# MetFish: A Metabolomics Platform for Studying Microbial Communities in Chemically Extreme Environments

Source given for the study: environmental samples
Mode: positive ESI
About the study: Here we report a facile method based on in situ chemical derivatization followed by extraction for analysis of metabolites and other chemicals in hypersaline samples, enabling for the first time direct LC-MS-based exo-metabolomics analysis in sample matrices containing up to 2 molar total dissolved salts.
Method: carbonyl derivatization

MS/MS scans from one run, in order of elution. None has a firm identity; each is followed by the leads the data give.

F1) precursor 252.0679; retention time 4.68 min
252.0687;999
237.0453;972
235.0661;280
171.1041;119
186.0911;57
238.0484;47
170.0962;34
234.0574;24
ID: [M+H]+ of C12H13NO3S; a weak lead is Dansyl acid, CN(C)c1cccc2c(S(=O)(=O)O)cccc12 or something close to it.
Assigned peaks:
  186.0911 C12H12NO+ loss of H2O2S
  252.0687 C12H14NO3S+ (precursor)
Chance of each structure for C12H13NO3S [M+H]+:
  Dansyl acid, CN(C)c1cccc2c(S(=O)(=O)O)cccc12 0.39
  not listed 0.61

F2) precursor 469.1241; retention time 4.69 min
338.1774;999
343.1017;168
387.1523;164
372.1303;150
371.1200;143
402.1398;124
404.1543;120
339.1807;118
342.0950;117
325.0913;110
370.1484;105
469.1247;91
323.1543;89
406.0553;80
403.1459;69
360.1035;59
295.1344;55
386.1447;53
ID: Ranked ion formulas (unconfirmed): C24H25N2O4S2+, score 0.20.

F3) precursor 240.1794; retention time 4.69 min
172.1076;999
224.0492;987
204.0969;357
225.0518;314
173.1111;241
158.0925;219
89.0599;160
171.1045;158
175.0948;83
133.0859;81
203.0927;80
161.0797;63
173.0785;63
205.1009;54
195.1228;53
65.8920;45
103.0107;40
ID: Best ion formula, uncertain: C10H26NO5+. Some main peaks are unassigned, so the spectrum may be mixed.

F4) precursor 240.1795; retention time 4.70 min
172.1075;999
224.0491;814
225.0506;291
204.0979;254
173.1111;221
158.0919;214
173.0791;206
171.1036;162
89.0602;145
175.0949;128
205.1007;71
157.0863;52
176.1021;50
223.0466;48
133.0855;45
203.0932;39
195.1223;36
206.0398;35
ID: Best ion formula, uncertain: C10H26NO5+. Some main peaks are unassigned, so the spectrum may be mixed.

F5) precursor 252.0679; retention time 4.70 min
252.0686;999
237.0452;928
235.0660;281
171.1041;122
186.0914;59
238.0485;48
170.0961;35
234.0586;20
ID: [M+H]+ of C12H13NO3S; a weak lead is Dansyl acid, CN(C)c1cccc2c(S(=O)(=O)O)cccc12 or something close to it. Class: Naphthalenes.
Assigned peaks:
  186.0914 C12H12NO+ loss of H2O2S
  252.0686 C12H14NO3S+ (precursor)
Chance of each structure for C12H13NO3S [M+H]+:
  Dansyl acid, CN(C)c1cccc2c(S(=O)(=O)O)cccc12 0.39
  not listed 0.61

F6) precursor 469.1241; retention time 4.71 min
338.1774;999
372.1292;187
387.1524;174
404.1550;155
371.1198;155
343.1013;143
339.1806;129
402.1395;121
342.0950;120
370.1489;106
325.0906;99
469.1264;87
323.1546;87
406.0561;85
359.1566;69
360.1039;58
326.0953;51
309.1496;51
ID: Ranked ion formulas (unconfirmed): C24H25N2O4S2+, score 0.20.

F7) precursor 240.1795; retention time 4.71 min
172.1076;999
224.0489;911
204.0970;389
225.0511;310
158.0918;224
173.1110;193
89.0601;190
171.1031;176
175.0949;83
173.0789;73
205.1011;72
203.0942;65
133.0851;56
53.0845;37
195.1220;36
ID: Best ion formula, uncertain: C10H26NO5+. Some main peaks are unassigned, so the spectrum may be mixed.

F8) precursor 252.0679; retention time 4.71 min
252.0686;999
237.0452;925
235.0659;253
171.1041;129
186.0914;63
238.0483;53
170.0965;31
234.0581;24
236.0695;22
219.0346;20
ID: [M+H]+ of C12H13NO3S; a weak lead is Dansyl acid, CN(C)c1cccc2c(S(=O)(=O)O)cccc12 or something close to it.
Assigned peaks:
  186.0914 C12H12NO+ loss of H2O2S
  252.0686 C12H14NO3S+ (precursor)
Chance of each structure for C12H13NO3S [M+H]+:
  Dansyl acid, CN(C)c1cccc2c(S(=O)(=O)O)cccc12 0.39
  not listed 0.61

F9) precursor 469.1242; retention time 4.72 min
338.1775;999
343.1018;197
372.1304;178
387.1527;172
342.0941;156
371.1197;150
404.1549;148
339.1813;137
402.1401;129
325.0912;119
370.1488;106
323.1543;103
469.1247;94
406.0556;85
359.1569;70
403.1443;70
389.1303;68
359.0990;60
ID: Ranked ion formulas (unconfirmed): C24H25N2O4S2+, score 0.14.

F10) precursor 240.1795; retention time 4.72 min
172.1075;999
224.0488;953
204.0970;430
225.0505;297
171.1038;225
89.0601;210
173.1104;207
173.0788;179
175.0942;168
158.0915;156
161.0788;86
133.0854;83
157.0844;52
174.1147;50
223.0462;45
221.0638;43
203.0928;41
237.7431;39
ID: Best ion formula, uncertain: C10H26NO5+. Some main peaks are unassigned, so the spectrum may be mixed.

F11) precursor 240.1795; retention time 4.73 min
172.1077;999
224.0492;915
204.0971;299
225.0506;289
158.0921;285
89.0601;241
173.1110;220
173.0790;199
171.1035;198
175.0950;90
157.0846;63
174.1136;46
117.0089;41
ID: Best ion formula, uncertain: C10H26NO5+.

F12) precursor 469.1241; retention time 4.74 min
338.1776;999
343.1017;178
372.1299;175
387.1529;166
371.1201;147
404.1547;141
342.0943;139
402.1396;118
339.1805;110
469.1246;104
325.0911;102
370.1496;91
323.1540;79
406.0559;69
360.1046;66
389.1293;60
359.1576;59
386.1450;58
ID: Ranked ion formulas (unconfirmed): C24H25N2O4S2+, score 0.22.

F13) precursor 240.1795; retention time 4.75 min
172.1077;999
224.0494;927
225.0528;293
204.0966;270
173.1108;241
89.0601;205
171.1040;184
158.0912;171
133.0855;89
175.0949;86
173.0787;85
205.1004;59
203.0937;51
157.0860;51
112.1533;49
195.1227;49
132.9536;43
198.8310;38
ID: Best ion formula, uncertain: C10H26NO5+.

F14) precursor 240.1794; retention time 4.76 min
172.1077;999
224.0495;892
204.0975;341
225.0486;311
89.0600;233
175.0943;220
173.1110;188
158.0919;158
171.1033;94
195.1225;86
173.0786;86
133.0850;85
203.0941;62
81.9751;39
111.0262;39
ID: Best ion formula, uncertain: C10H26NO5+.

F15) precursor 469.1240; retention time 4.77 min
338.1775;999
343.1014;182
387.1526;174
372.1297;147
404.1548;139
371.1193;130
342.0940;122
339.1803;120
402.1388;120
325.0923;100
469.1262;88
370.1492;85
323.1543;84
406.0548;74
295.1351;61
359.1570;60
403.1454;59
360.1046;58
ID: Ranked ion formulas (unconfirmed): C24H25N2O4S2+, score 0.18.

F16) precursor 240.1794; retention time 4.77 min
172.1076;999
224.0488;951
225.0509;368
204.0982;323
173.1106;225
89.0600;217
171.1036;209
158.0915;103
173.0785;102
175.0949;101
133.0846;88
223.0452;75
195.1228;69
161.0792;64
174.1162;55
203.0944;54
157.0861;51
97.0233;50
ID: Best ion formula, uncertain: C10H26NO5+. Some main peaks are unassigned, so the spectrum may be mixed.

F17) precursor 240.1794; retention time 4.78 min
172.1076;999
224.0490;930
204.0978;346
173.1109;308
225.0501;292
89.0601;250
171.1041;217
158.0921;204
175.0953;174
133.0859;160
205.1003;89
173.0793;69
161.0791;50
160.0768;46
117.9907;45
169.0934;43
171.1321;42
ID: Best ion formula, uncertain: C10H26NO5+. Some main peaks are unassigned, so the spectrum may be mixed.

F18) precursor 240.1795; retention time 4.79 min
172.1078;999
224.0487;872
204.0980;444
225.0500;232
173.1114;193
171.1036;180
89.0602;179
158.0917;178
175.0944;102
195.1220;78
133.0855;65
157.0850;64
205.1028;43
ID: Best ion formula, uncertain: C10H26NO5+.

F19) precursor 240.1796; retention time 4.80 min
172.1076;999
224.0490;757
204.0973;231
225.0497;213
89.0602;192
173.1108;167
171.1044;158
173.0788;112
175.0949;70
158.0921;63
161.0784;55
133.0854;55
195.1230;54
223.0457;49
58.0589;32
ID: Best ion formula, uncertain: C10H26NO5+. Some main peaks are unassigned, so the spectrum may be mixed.

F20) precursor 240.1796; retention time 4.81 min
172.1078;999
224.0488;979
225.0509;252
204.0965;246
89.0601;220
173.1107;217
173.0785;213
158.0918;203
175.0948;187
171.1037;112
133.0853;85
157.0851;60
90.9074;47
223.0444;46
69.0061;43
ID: Best ion formula, uncertain: C10H26NO5+.

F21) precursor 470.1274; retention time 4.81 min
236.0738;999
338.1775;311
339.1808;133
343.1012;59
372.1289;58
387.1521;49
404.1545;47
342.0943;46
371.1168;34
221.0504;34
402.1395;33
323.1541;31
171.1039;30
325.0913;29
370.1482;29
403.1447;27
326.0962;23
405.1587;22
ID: Ranked ion formulas (unconfirmed): C24H24NO7S+, score 0.14.

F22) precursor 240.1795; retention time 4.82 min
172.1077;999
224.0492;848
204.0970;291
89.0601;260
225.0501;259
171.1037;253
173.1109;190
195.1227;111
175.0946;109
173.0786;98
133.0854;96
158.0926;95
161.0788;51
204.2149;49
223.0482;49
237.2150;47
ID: Best ion formula, uncertain: C10H26NO5+.

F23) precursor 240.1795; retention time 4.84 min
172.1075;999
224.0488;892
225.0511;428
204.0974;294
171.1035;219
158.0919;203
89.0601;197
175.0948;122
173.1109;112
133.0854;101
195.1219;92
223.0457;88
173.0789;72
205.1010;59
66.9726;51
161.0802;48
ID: Best ion formula, uncertain: C10H26NO5+. Some main peaks are unassigned, so the spectrum may be mixed.

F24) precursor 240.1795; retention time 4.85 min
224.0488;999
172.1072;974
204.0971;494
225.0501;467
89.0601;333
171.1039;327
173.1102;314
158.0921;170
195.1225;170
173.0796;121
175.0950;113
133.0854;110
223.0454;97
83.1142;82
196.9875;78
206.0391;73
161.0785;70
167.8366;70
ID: Best ion formula, uncertain: C10H26NO5+.

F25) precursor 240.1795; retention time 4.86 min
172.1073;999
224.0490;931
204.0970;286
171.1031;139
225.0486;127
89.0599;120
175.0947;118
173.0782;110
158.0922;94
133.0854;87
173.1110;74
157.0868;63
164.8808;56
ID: Best ion formula, uncertain: C10H26NO5+. Some main peaks are unassigned, so the spectrum may be mixed.
